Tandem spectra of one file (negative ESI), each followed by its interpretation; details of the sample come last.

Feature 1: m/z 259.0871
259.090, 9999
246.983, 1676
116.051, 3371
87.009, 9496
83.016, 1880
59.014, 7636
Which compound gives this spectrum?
Not annotated. The spectrum may be mixed. Eluted at 0.9 min. Energy setting: 30.

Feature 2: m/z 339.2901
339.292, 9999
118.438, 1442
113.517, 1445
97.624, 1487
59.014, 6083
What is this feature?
Best ion formula, uncertain: C21H39O3-. A better scan would help confirm this. The spectrum may be mixed. Eluted at 0.8 min. Energy setting: 30.
Assigned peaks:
  59.014 C2H3O2-
  339.292 C21H39O3- precursor

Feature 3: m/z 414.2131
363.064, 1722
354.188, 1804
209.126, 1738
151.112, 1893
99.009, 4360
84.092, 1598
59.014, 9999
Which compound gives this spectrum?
Tentative formulas, best first: C20H32NO8- 0.71. If C20H32NO8-: main product ions: 99.009 C4H3O3-, 59.014 C2H3O2-. Eluted at 0.8 min. Energy setting: 30.

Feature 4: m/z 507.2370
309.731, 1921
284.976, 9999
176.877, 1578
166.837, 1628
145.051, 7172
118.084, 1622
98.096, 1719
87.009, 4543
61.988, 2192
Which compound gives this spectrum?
Not annotated. Eluted at 0.9 min. Energy setting: 30.

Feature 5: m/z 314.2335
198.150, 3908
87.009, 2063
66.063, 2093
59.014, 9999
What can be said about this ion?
Best ion formula, uncertain: C17H32NO4-. The spectrum may be mixed. Eluted at 0.9 min. Energy setting: 30.
Assigned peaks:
  59.014 C2H3O2-
  87.009 C3H3O3-
  198.150 C11H20NO2-

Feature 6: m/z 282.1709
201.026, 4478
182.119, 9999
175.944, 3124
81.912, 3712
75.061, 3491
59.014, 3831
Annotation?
Best ion formula, uncertain: C15H24NO4-. A better scan would help confirm this. The spectrum may be mixed. Eluted at 0.8 min. Energy setting: 30.

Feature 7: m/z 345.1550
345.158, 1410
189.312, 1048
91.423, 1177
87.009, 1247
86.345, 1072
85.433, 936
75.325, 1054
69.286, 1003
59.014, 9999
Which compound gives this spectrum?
Ion formula C16H25O8-; adduct and structure open. A better scan would help confirm this. Eluted at 0.8 min. Energy setting: 30.
Assigned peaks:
  59.014 C2H3O2-
  87.009 C3H3O3-
  345.158 C16H25O8- precursor

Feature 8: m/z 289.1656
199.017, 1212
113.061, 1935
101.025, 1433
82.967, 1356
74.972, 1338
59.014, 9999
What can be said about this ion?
Best ion formula, uncertain: C14H25O6-. The spectrum may be mixed. Eluted at 0.9 min. Energy setting: 30.
Assigned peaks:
  59.014 C2H3O2-
  101.025 C4H5O3-
  113.061 C6H9O2-

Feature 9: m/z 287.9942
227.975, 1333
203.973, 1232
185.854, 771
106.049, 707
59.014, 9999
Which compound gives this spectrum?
Tentative formulas, best first: C8H8N3O5P2- 0.63. If right, neutral C8H9N3O5P2, [M-H]-. If C8H8N3O5P2-: peaks explained: 203.973 C4H4N3O3P2-, 59.014 C2H3O2-. Eluted at 0.9 min. Energy setting: 30.

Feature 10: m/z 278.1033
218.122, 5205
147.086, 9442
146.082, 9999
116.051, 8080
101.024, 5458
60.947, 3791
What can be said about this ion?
Best ion formula, uncertain: C14H16NO5-. A better scan would help confirm this. The spectrum may be mixed. Eluted at 0.8 min. Energy setting: 30.
Assigned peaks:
  101.024 C4H5O3-
  116.051 C8H6N-
  146.082 C6H12NO3-

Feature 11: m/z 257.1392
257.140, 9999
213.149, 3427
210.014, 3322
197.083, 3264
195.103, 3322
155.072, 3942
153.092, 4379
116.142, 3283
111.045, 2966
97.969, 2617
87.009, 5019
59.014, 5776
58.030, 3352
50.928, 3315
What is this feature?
Ion formula C13H21O5-; adduct and structure open. A better scan would help confirm this. The spectrum may be mixed. Eluted at 0.9 min. Energy setting: 30.
Assigned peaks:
  59.014 C2H3O2-
  87.009 C3H3O3-
  111.045 C6H7O2-
  153.092 C9H13O2-
  155.072 C8H11O3-
  195.103 C11H15O3- (loss of C2H6O2)
  213.149 C12H21O3- (loss of CO2)
  257.140 C13H21O5- precursor

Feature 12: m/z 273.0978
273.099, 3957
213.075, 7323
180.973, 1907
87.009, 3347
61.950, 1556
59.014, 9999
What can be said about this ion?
Best ion formula, uncertain: C12H17O7-. The spectrum may be mixed. Eluted at 0.8 min. Energy setting: 30.
Assigned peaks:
  59.014 C2H3O2-
  87.009 C3H3O3-
  273.099 C12H17O7- precursor

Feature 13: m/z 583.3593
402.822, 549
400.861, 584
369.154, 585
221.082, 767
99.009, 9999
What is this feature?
Tentative formulas, best first: C30H51N2O9- 0.47. Eluted at 0.8 min. Energy setting: 30.

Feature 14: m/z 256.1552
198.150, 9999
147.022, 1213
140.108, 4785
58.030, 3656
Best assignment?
Best ion formula, uncertain: C13H22NO4-. The spectrum may be mixed. Eluted at 0.8 min. Energy setting: 30.
Assigned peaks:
  58.030 C2H4NO-
  140.108 C8H14NO-
  198.150 C11H20NO2- (loss of C2H2O2)

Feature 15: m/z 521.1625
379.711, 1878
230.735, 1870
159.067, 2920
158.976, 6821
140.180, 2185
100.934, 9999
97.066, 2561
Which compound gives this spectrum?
Not annotated. Eluted at 0.9 min. Energy setting: 30.

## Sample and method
Species: Caenorhabditis elegans
Acquired on: Thermo Orbitrap ID-X Tribrid
Medium: NGM plates with OP50, 51 mM NaCl
Time: day 1 adult
Genotype: wild type
Method: negative mode lipidomics, C18
Material: whole worms (day 1 adults)
Sample: sample source: C.Elegans tissue
Project: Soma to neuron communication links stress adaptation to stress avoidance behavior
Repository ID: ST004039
